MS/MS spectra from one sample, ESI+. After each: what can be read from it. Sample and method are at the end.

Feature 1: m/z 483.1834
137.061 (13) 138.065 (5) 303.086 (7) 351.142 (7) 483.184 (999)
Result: Ion C21H32NaO11+, likely [M+Na]+ of C21H32O11; structure open. tR 2.2 min.

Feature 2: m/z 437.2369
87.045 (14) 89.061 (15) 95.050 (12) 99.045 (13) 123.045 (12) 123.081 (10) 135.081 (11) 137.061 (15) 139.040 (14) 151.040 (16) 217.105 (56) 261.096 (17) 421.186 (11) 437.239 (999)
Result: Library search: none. No formula scored well. Small ions: 139.040 C7H7O3+, 137.061 C8H9O2+, 135.081 C9H11O+, 123.081 C8H11O+, 123.045 C7H7O2+, 95.050 C6H7O+, 89.061 C4H9O2+, 87.045 C4H7O2+. Often a marker: 89.061 (polyethylene glycol unit); isomers are possible. tR 2.2 min.

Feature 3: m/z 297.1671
95.050 (56) [C6H7O+] 97.065 (32) [C6H9O+] 99.044 (89) [C5H7O2+] 109.065 (52) [C7H9O+] 111.081 (32) [C7H11O+] 135.081 (34) [C9H11O+] 139.075 (33) [C8H11O2+] 153.091 (30) [C9H13O2+] 165.091 (28) 173.083 (29) 181.049 (177) 237.028 (46) 281.142 (33) 297.166 (999) [C14H26NaO5+ precursor]
Result: Best ion formula, uncertain: C14H26NaO5+. (p = 0.68). tR 2.2 min.

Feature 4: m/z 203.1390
83.050 (91) [C5H7O+] 85.040 (117) [C3H5N2O+] 87.056 (210) [C3H7N2O+] 89.035 (255) [C2H5N2O2+] 99.081 (158) [C6H11O+] 107.086 (109) [C8H11+ (loss of CH8N2O3)] 114.128 (308) [C7H16N+ (loss of C2H3NO3)] 125.096 (144) [C8H13O+ (loss of CH6N2O2)] 142.123 (510) [C8H16NO+ (loss of CH3NO2)] 143.107 (85) [C8H15O2+ (loss of CH4N2O)] 144.138 (97) [C8H18NO+ (loss of CHNO2)] 161.065 (301) 183.078 (565) 203.139 (999) [C9H19N2O3+ precursor]
Result: Composition C9H19N2O3+; not identified further. (p = 0.99). tR 2.0 min.

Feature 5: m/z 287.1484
107.049 (280) [C7H7O+] 123.044 (143) [C7H7O2+] 135.044 (55) [C8H7O2+] 135.080 (146) [C9H11O+] 139.039 (58) [C7H7O3+] 163.075 (508) 164.079 (63) 167.070 (999) [C9H11O3+] 168.073 (114) 193.086 (58) [C11H13O3+ (loss of C3H10O3)] 195.101 (400) [C11H15O3+ (loss of C3H8O3)] 196.105 (62) 211.096 (72) [C11H15O4+ (loss of C3H8O2)] 213.112 (390) [C11H17O4+ (loss of C3H6O2)]
Result: Ion C14H23O6+, likely [M+H]+ of C14H22O6; structure open. (p = 0.88). tR 2.1 min.
Candidates for C14H22O6 [M+H]+, with the chance of each: 0.14 COc1cc(CCCO)cc(OC)c1OC(CO)CO; 0.86 other

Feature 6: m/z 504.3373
87.045 (67) [C4H7O2+] 89.060 (999) [C4H9O2+] 90.063 (48) 133.086 (903) 134.089 (66) 177.112 (312) [C8H17O4+] 221.138 (66) [C10H21O5+] 459.279 (312) [C20H43O11+ (loss of C2H7N)] 460.283 (85) 504.337 (158) [C22H50NO11+ precursor]
Result: [M+NH4]+ of C22H46O11; best candidate, uncertain: CCOCCOCCOCCOCCOCCOCCOCCOCCOCCOCCO. Likely class: Organooxygen compounds. (p = 0.64). tR 2.3 min.
Candidates for C22H46O11 [M+NH4]+, with the chance of each: 0.64 CCOCCOCCOCCOCCOCCOCCOCCOCCOCCOCCO; 0.03 OCCOCCOCCOCCOCCCCOCCOCCOCCOCCOCCO; 0.33 other

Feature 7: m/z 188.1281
79.055 (58) [C6H7+] 83.086 (103) [C6H11+] 93.070 (47) [C7H9+ (loss of C2H9NO3)] 97.102 (241) [C7H13+ (loss of C2H5NO3)] 107.086 (290) [C8H11+ (loss of CH7NO3)] 124.112 (124) [C8H14N+ (loss of CH2O2 + H2O)] 125.096 (340) [C8H13O+ (loss of CH5NO2)] 135.080 (230) [C9H11O+ (loss of 2 H2O + NH3)] 142.123 (198) [C8H16NO+ (loss of CH2O2)] 152.107 (79) [C9H14NO+ (loss of 2 H2O)] 153.091 (192) [C9H13O2+ (loss of H2O + NH3)] 170.117 (999) [C9H16NO2+ (loss of H2O)] 171.120 (120)
Result: [M+H]+ of C9H17NO3; best candidate, uncertain: 9-amino-9-oxononanoic acid, NC(=O)CCCCCCCC(=O)O. Likely class: Fatty Acyls. (p = 0.53). tR 2.2 min.
Candidates for C9H17NO3 [M+H]+, with the chance of each: 0.53 9-amino-9-oxononanoic acid, NC(=O)CCCCCCCC(=O)O; 0.07 8-amino-7-oxononanoic acid, CC(N)C(=O)CCCCCC(=O)O; 0.05 8-amino-2-methyl-8-oxooctanoic acid, CC(CCCCCC(N)=O)C(=O)O; 0.35 other

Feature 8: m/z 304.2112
99.044 (56) [C5H7O2+] 135.080 (58) [C9H11O+] 137.060 (229) [C8H9O2+] 139.039 (393) [C7H7O3+] 147.044 (83) [C9H7O2+] 168.138 (700) [C10H18NO+] 169.142 (89) 186.149 (999) [C10H20NO2+] 187.152 (131) 196.133 (80) 214.143 (194) [C11H20NO3+ (loss of C4H10O2)] 216.102 (141) 232.154 (334) [C11H22NO4+ (loss of C4H8O)] 304.212 (500) [C15H30NO5+ precursor]
Result: Ion C15H30NO5+, likely [M]+ of C15H30NO5; structure open. This scan alone may not settle the call. (p = 0.72). tR 2.2 min.
Candidates for C15H30NO5 [M]+, with the chance of each: 0.13 C[N+](C)(CCO)CCOC(=O)CCCCCCCC(=O)O (in silico); 0.87 other

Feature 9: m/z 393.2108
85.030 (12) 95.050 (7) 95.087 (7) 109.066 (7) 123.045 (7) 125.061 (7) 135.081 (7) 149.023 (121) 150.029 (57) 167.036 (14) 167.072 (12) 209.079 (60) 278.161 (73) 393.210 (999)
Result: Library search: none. No formula scored well. Small ions: 123.045 C7H7O2+, 95.050 C6H7O+. tR 2.1 min.

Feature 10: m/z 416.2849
87.045 (47) [C4H7O2+] 89.060 (999) [C4H9O2+] 90.063 (49) 133.086 (903) 134.089 (72) 177.112 (330) [C8H17O4+] 221.138 (54) [C10H21O5+] 283.174 (48) 327.201 (47) [C14H31O8+ (loss of C4H11NO)] 371.227 (590) [C16H35O9+ (loss of C2H7N)] 372.230 (147) 416.285 (153) [C18H42NO9+ precursor]
Result: Ion C18H42NO9+, likely [M+NH4]+ of C18H38O9; structure open. Likely class: Organooxygen compounds. (p = 0.84). tR 2.0 min.
Candidates for C18H38O9 [M+NH4]+, with the chance of each: 0.41 3,6,9,12,15,18,21,24-octaoxahexacosan-1-ol, CCOCCOCCOCCOCCOCCOCCOCCOCCO; 0.59 other

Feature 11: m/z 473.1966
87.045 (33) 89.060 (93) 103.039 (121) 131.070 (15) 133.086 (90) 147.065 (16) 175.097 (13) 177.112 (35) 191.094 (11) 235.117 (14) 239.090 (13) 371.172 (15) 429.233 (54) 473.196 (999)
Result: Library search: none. No formula scored well. Small ions: 131.070 C6H11O3+, 103.039 C4H7O3+, 89.060 C4H9O2+, 87.045 C4H7O2+. Often a marker: 89.060 (polyethylene glycol unit); isomers are possible. tR 2.2 min.

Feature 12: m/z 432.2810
85.029 (247) [C4H5O2+] 87.045 (266) [C4H7O2+] 89.060 (999) [C4H9O2+] 97.029 (269) [C5H5O2+] 115.039 (424) [C5H7O3+] 123.044 (90) [C7H7O2+] 127.039 (102) [C6H7O3+] 133.050 (377) [C5H9O4+] 133.086 (714) 145.049 (189) [C6H9O4+] 151.039 (200) [C8H7O3+] 177.112 (247) [C8H17O4+] 303.086 (392) 415.254 (183) [C18H39O10+ (loss of NH3)]
Result: [M+NH4]+ of C18H38O10; best candidate, uncertain: Nonaethylene glycol, OCCOCCOCCOCCOCCOCCOCCOCCOCCO. Likely class: Organooxygen compounds. This scan alone may not settle the call. (p = 0.68). tR 2.2 min.
Candidates for C18H38O10 [M+NH4]+, with the chance of each: 0.68 Nonaethylene glycol, OCCOCCOCCOCCOCCOCCOCCOCCOCCO; 0.32 other

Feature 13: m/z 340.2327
87.045 (212) [C4H7O2+] 89.060 (229) [C4H9O2+] 95.050 (54) [C6H7O+] 99.044 (53) [C5H7O2+] 103.040 (45) [C4H7O3+] 109.065 (46) [C7H9O+] 127.074 (52) 131.070 (58) [C6H11O3+] 133.086 (191) 165.093 (39) 175.099 (50) [C11H13NO+•] 225.054 (280) 323.149 (42) 340.233 (999) [C15H34NO7+ precursor]
Result: Ion C15H34NO7+, likely [M+NH4]+ of C15H30O7; structure open. (p = 0.86). tR 2.1 min.

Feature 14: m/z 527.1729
137.061 (30) 151.077 (15) 163.075 (23) [C10H11O2+] 229.068 (22) [C8H14NaO6+] 233.078 (59) [C11H14NaO4+] 317.084 (352) [C11H18NaO9+] 317.141 (15) 318.087 (53) 395.138 (16) 527.173 (999) [C22H32NaO13+ precursor]
Result: Ion C22H32NaO13+, likely [M+Na]+ of C22H32O13; structure open. This scan alone may not settle the call. (p = 0.92). tR 2.2 min.

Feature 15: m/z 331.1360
99.044 (15) [C5H7O2+] 123.044 (33) [C7H7O2+] 137.060 (39) [C8H9O2+] 149.059 (23) [C9H9O2+] 151.039 (15) [C8H7O3+] 151.075 (35) [C9H11O2+] 163.039 (23) [C9H7O3+] 163.075 (27) [C10H11O2+] 167.071 (18) [C9H11O3+] 169.049 (36) [C8H9O4+] 181.050 (17) [C9H9O4+] 189.091 (17) [C12H13O2+] 217.104 (86) [C8H18NaO5+] 331.136 (999) [C13H24NaO8+ precursor]
Result: Best ion formula, uncertain: C13H24NaO8+. (p = 0.65). tR 2.1 min.

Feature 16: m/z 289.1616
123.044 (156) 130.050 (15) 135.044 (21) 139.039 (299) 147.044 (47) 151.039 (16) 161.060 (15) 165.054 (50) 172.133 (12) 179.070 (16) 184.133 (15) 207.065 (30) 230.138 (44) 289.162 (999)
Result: Composition C12H26NaO6+; not identified further. This ion alone may not settle the call. tR 2.0 min.

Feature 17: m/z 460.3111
87.045 (55) [C4H7O2+] 89.060 (999) [C4H9O2+] 90.063 (49) 133.086 (931) 134.089 (68) 177.112 (301) [C8H17O4+] 221.138 (70) [C10H21O5+] 265.141 (44) 415.253 (438) [C18H39O10+ (loss of C2H7N)] 416.256 (113) 460.311 (168) [C20H46NO10+ precursor]
Result: [M+NH4]+ of C20H42O10; best candidate, uncertain: PEG-10EO, CCOCCOCCOCCOCCOCCOCCOCCOCCOCCO. Likely class: Organooxygen compounds. (p = 0.55). tR 2.1 min.
Candidates for C20H42O10 [M+NH4]+, with the chance of each: 0.55 PEG-10EO, CCOCCOCCOCCOCCOCCOCCOCCOCCOCCO; 0.45 other

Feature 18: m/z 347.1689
107.049 (51) [C7H7O+] 111.044 (19) [C6H7O2+] 128.071 (32) 137.060 (43) [C8H9O2+] 147.044 (35) [C9H7O2+] 149.060 (18) [C9H9O2+] 149.096 (19) [C10H13O+] 167.070 (25) [C9H11O3+] 175.075 (41) [C11H11O2+] 181.088 (20) 185.081 (23) [C9H13O4+] 211.075 (70) 330.156 (17) 347.167 (999) [C14H28NaO8+ precursor]
Result: Ion C14H28NaO8+, likely [M+Na]+ of C14H28O8; structure open. This ion alone may not settle the call. (p = 0.78). tR 2.2 min.

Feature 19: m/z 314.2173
89.060 (686) [C4H9O2+] 103.076 (999) [C5H11O2+] 104.079 (59) 133.086 (464) 147.101 (299) [C7H15O3+] 149.060 (118) [C9H9O2+] 177.112 (120) 212.164 (49) [C12H22NO2+] 297.190 (487) [C13H29O7+ (loss of NH3)] 298.194 (87)
Result: Likely hexaethylene glycol monomethyl ether, COCCOCCOCCOCCOCCOCCO (C13H28O7, [M+NH4]+). (p = 0.71). tR 2.0 min.
Candidates for C13H28O7 [M+NH4]+, with the chance of each: 0.71 hexaethylene glycol monomethyl ether, COCCOCCOCCOCCOCCOCCO; 0.29 other

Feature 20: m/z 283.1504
89.060 (65) [C4H9O2+] 95.050 (25) [C6H7O+] 99.044 (41) [C5H7O2+] 109.065 (27) [C7H9O+] 123.081 (19) [C8H11O+] 133.086 (35) 168.078 (25) 193.086 (23) 196.073 (34) 211.096 (26) 247.132 (23) 265.141 (202) [C13H22NaO4+ (loss of H2O)] 266.145 (38) 283.151 (999) [C13H24NaO5+ precursor]
Result: Ion C13H24NaO5+, likely [M+Na]+ of C13H24O5; structure open. (p = 0.83). tR 2.0 min.

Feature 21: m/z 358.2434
89.060 (735) [C4H9O2+] 103.076 (999) [C5H11O2+] 104.079 (54) 133.086 (552) 134.089 (44) 147.101 (407) [C7H15O3+] 177.112 (157) [C8H17O4+] 341.217 (397) [C15H33O8+ (loss of NH3)] 342.221 (80)
Result: Likely COCCOCCOCCOCCOCCOCCOCCO (C15H32O8, [M+NH4]+). Likely class: Organooxygen compounds. (p = 0.76). tR 2.2 min.
Candidates for C15H32O8 [M+NH4]+, with the chance of each: 0.76 COCCOCCOCCOCCOCCOCCOCCO; 0.24 other

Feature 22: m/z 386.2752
87.045 (208) [C4H7O2+] 89.060 (999) [C4H9O2+] 103.076 (210) [C5H11O2+] 131.070 (58) [C6H11O3+] 133.086 (719) 147.101 (123) [C7H15O3+] 177.112 (275) [C8H17O4+] 236.140 (67) 254.150 (584) 255.153 (98) 283.175 (662) [C12H27O7+] 284.179 (115) 341.217 (199) [C15H33O8+ (loss of C2H7N)] 371.227 (78)
Result: Best ion formula, uncertain: C17H40NO8+. (p = 0.57). tR 2.2 min.

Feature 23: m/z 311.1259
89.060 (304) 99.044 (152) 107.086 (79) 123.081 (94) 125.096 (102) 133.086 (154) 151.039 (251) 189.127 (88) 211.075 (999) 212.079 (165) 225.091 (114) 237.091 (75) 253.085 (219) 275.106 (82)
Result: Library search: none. Candidate ion formulas, none certain: C11H23N2O6S+ 0.17. Small ions: 125.096 C8H13O+, 123.081 C8H11O+, 107.086 C8H11+, 99.044 C5H7O2+, 89.060 C4H9O2+. Often a marker: 89.060 (polyethylene glycol unit); isomers are possible. tR 2.2 min.

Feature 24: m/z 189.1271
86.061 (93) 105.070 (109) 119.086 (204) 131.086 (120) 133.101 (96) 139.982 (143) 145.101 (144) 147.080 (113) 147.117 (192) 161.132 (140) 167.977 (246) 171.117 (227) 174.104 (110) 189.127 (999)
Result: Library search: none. No formula scored well. Mass differences fit H2O to 171.117, CO to 161.132, C2H2O to 147.117, C3H6 to 147.080. Small ions: 171.117 C13H15+, 161.132 C12H17+, 147.117 C11H15+, 145.101 C11H13+, 131.086 C10H11+, 119.086 C9H11+, 105.070 C8H9+. tR 2.0 min.

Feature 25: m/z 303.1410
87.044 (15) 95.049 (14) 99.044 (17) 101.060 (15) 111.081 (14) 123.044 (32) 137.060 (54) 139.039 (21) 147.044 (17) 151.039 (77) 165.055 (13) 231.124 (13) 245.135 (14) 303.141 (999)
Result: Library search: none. No formula scored well. Small ions: 111.081 C7H11O+, 101.060 C5H9O2+, 99.044 C5H7O2+, 95.049 C6H7O+, 87.044 C4H7O2+. tR 2.1 min.

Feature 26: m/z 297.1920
87.045 (999) [C4H7O2+] 89.060 (163) [C4H9O2+] 95.050 (45) [C6H7O+] 99.044 (53) [C5H7O2+] 103.076 (178) [C5H11O2+] 109.065 (45) [C7H9O+] 133.086 (84)
Result: [M+H]+ of C13H28O7; best candidate, uncertain: hexaethylene glycol monomethyl ether, COCCOCCOCCOCCOCCOCCO. (p = 0.58). tR 2.1 min.
Candidates for C13H28O7 [M+H]+, with the chance of each: 0.58 hexaethylene glycol monomethyl ether, COCCOCCOCCOCCOCCOCCO; 0.42 other

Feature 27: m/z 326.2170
87.045 (391) [C4H7O2+] 89.060 (999) [C4H9O2+] 99.044 (244) [C5H7O2+] 103.039 (171) [C4H7O3+] 103.076 (167) [C5H11O2+] 109.065 (118) [C7H9O+] 125.096 (101) [C8H13O+] 133.086 (606) 159.065 (445) [C7H11O4+] 177.112 (176) [C8H17O4+] 195.125 (103) [C11H17NO2+•] 225.054 (155) 283.176 (191) [C12H27O7+ (loss of C2H5N)] 291.143 (174)
Result: Ion C14H32NO7+, likely [M+NH4]+ of C14H28O7; structure open. (p = 0.83). tR 2.1 min.

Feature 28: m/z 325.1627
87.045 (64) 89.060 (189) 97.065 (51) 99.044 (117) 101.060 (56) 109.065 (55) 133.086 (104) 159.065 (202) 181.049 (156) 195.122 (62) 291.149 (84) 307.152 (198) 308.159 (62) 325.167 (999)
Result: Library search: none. No formula scored well. Mass differences fit H2O to 307.152. Small ions: 109.065 C7H9O+, 101.060 C5H9O2+, 99.044 C5H7O2+, 97.065 C6H9O+, 89.060 C4H9O2+, 87.045 C4H7O2+. Often a marker: 89.060 (polyethylene glycol unit); isomers are possible. tR 2.1 min.

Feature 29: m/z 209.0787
93.070 (80) [C7H9+] 105.070 (97) [C8H9+] 107.086 (88) [C8H11+] 119.086 (164) 123.081 (112) [C8H11O+ (loss of CH3NaO3)] 133.101 (176) 135.080 (116) [C9H11O+ (loss of H3NaO3)] 149.060 (86) [C9H9O2+ (loss of H5NaO2)] 149.096 (89) 151.112 (192) 167.070 (149) [C9H11O3+ (loss of H3NaO)] 173.132 (77) 177.055 (90) 209.078 (999) [C9H14NaO4+ precursor]
Result: Ion C9H14NaO4+, likely [M+Na]+ of C9H14O4; structure open. This ion alone may not settle the call. (p = 0.76). tR 2.1 min.

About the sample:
Listed for the study as a whole: Homo sapiens, environmental samples
Mass spectrometer: Orbitrap (Q-Exactive)
Preparation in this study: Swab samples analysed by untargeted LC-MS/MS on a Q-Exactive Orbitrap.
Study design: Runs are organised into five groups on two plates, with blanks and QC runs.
Material: swab
MassIVE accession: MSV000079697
